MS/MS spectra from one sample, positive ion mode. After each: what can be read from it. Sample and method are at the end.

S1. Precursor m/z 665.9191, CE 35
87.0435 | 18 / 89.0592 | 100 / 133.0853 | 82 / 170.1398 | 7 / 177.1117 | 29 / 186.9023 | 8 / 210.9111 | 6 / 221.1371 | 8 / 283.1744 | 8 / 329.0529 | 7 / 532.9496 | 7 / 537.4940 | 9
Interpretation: Formula: undetermined. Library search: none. The spectrum may be mixed. Eluted at 6.0 min.

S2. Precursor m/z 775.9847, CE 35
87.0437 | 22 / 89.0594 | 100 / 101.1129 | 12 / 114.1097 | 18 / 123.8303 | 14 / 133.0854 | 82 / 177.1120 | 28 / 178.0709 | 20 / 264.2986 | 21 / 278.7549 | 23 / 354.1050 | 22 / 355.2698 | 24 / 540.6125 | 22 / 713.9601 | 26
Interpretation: Formula: undetermined. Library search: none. The spectrum may be mixed. Eluted at 6.0 min.

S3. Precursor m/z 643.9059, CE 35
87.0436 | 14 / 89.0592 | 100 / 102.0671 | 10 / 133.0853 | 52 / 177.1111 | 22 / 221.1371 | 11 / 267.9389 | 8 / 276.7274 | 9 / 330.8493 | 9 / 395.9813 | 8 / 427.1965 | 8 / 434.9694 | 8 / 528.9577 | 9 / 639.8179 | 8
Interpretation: Formula: undetermined. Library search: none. The spectrum may be mixed. Eluted at 6.0 min.

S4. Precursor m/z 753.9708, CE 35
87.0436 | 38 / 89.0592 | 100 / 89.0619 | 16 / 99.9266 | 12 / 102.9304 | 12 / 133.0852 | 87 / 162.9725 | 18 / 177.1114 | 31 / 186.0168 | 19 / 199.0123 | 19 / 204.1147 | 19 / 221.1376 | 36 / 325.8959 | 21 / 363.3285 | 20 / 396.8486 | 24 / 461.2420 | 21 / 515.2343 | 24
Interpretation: Formula: undetermined. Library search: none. The spectrum may be mixed. Eluted at 6.0 min.

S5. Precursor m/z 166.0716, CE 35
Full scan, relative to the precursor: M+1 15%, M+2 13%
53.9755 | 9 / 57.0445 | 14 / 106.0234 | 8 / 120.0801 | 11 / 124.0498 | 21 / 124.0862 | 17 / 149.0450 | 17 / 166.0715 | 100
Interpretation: [M+H]+ of C6H7N5O; best candidate, uncertain: 7-MeG, Cn1cnc2nc(N)nc(O)c21. Eluted at 6.0 min.
Possible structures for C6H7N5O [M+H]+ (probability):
- 7-MeG, Cn1cnc2nc(N)nc(O)c21 (51%)
- 9-Methylguanine, Cn1cnc2c(O)nc(N)nc21 (18%)
- 2-amino-6,7-dihydro-3H-pteridin-4-one, Nc1nc2c(c(=O)[nH]1)=NCCN=2 (6%)
- none of these (25%)
Fragment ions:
- 57.0445 = C2H5N2+
- 124.0498 = C5H6N3O+
- 149.0450 = C6H5N4O+
- 166.0715 = precursor

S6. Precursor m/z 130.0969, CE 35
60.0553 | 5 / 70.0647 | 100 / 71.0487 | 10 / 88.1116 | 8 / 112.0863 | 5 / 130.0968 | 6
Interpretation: Ion C5H12N3O+, likely [M+H]+ of C5H11N3O; structure open. The spectrum may be mixed. Eluted at 6.0 min.
Possible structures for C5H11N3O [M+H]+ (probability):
- 4-guanidinobutanal, N=C(N)NCCCC=O (30%)
- 2-hydroxypyrrolidine-1-carboximidamide, N=C(N)N1CCCC1O (15%)
- none of these (55%)
Fragment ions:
- 70.0647 = C4H8N+
- 71.0487 = C4H7O+
- 112.0863 = C5H10N3+
- 130.0968 = precursor

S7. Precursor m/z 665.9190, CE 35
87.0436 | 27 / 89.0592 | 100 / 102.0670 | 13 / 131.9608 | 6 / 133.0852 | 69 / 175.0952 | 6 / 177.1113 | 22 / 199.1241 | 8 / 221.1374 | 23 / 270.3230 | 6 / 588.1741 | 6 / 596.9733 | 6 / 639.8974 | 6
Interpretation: Formula: undetermined. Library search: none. The spectrum may be mixed. Eluted at 6.0 min.

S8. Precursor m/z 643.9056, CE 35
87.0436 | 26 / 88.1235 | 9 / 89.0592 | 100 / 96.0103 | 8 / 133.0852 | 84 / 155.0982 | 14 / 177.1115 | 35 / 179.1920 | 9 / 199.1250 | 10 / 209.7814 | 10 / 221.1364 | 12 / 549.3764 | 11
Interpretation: Formula: undetermined. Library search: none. The spectrum may be mixed. Eluted at 6.1 min.

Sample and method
Species: Homo sapiens
Instrument: Obitrap ID-X Tribrid
Material: tibial bone
Method: HILIC, positive ESI, metabolomics
Time: 2-10 days (fresh, pre-placement)
Decomposition stage: Fresh
Clinical group: deceased body donor
Study: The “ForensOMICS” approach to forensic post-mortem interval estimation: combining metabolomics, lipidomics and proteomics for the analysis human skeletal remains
